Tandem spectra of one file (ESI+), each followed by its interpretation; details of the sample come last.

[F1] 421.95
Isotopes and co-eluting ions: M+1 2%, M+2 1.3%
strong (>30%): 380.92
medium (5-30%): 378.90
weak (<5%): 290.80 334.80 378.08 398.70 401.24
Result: Reads as inorganic or metal-containing ion. Estimated probability 0.65. Elutes at 5.1 min. Collision energy 35.

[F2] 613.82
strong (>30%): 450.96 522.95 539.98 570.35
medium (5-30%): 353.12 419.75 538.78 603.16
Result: Reads as inorganic or metal-containing ion. Estimated probability 0.65. The spectrum may be mixed. Elutes at 5.2 min. Collision energy 35.

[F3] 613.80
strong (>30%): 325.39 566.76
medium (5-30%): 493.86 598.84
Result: Reads as inorganic or metal-containing ion. Estimated probability 0.65. The spectrum may be mixed. Elutes at 8.2 min. Collision energy 35.

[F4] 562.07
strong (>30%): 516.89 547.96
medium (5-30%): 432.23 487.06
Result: Reads as inorganic or metal-containing ion. Estimated probability 0.65. Elutes at 9.1 min. Collision energy 35.

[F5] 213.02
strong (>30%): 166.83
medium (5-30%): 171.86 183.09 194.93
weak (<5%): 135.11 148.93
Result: Reads as inorganic or metal-containing ion. Estimated probability 0.65. Elutes at 9.2 min. Collision energy 35.

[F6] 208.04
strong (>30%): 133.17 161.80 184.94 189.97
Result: Reads as inorganic or metal-containing ion. Estimated probability 0.65. The spectrum may be mixed. Elutes at 9.3 min. Collision energy 35.

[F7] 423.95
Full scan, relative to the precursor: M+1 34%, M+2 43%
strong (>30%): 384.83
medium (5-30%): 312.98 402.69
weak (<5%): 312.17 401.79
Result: Reads as inorganic or metal-containing ion. Estimated probability 0.65. Elutes at 9.4 min. Collision energy 35.

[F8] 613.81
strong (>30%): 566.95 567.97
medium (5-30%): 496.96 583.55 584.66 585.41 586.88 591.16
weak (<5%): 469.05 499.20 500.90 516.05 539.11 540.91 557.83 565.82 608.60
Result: Reads as inorganic or metal-containing ion. Estimated probability 0.65. The spectrum may be mixed. Elutes at 9.4 min. Collision energy 35.

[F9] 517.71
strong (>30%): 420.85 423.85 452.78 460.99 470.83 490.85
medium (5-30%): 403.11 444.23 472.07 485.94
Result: Reads as inorganic or metal-containing ion. Estimated probability 0.65. The spectrum may be mixed. Elutes at 9.6 min. Collision energy 35.

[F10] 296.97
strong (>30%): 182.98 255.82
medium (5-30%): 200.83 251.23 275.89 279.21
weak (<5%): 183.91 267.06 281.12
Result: Reads as inorganic or metal-containing ion. Estimated probability 0.65. Elutes at 9.7 min. Collision energy 35.

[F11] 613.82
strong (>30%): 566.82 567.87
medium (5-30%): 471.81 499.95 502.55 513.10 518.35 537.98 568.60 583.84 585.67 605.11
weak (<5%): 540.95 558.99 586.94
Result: Reads as inorganic or metal-containing ion. Estimated probability 0.65. The spectrum may be mixed. Elutes at 9.7 min. Collision energy 35.

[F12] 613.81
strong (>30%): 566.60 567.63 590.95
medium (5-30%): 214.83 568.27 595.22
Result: Reads as inorganic or metal-containing ion. Estimated probability 0.65. The spectrum may be mixed. Elutes at 9.8 min. Collision energy 35.

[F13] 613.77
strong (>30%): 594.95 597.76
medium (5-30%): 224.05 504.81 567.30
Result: Reads as inorganic or metal-containing ion. Estimated probability 0.65. Elutes at 10.0 min. Collision energy 35.

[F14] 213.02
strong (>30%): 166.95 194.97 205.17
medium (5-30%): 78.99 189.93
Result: Reads as inorganic or metal-containing ion. Estimated probability 0.65. The spectrum may be mixed. Elutes at 10.0 min. Collision energy 35.

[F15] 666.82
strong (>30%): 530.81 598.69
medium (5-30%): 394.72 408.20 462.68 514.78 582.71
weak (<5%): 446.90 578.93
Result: Reads as inorganic or metal-containing ion. Estimated probability 0.65. Elutes at 10.5 min. Collision energy 35.

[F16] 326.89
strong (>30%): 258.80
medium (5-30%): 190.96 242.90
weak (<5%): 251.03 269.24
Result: Reads as inorganic or metal-containing ion. Estimated probability 0.65. Elutes at 10.5 min. Collision energy 35.

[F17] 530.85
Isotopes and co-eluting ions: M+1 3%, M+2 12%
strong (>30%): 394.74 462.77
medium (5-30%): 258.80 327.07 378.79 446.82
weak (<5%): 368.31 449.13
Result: Reads as inorganic or metal-containing ion. Estimated probability 0.65. Elutes at 10.5 min. Collision energy 35.

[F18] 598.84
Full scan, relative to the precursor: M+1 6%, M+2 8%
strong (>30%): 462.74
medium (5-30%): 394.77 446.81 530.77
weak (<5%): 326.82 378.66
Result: Reads as inorganic or metal-containing ion. Estimated probability 0.65. Elutes at 10.5 min. Collision energy 35.

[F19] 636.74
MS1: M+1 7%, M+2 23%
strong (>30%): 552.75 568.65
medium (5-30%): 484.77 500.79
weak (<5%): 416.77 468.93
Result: Reads as inorganic or metal-containing ion. Estimated probability 0.65. Elutes at 10.8 min. Collision energy 35.

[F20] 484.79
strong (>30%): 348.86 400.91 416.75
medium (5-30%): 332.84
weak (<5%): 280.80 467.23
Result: Reads as inorganic or metal-containing ion. Estimated probability 0.65. Elutes at 10.8 min. Collision energy 35.

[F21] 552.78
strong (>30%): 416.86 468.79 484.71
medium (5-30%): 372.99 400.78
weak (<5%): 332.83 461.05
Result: Reads as inorganic or metal-containing ion. Estimated probability 0.65. The spectrum may be mixed. Elutes at 10.8 min. Collision energy 35.

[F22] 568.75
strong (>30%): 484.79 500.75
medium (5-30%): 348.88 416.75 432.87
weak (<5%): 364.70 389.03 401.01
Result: Reads as inorganic or metal-containing ion. Estimated probability 0.65. Elutes at 10.8 min. Collision energy 35.

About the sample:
Listed for the study as a whole: food metagenome, blank sample
Instrument: LTQ-FT (Thermo Fisher Scientific)
This injection: organism: food metagenome; food: Liquid milk
Project: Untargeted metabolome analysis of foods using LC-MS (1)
